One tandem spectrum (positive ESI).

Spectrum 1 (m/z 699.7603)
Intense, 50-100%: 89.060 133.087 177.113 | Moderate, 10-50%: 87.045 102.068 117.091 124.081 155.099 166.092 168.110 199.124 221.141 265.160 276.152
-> Small ions: 89.060 C4H9O2+, 87.045 C4H7O2+. tR 264 s.

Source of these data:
Organism or sample type: Homo sapiens
Mass spectrometer: impact
Study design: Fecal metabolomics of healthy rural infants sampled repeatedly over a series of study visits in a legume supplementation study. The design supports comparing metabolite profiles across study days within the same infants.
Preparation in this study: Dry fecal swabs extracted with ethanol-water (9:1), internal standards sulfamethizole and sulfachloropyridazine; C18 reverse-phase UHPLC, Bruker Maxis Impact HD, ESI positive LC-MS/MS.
Time: day 18
Method: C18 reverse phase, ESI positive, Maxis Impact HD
Clinical group: healthy
Extract: ethanol-water (9:1)
Material: feces
Project: Malawi Legume Study
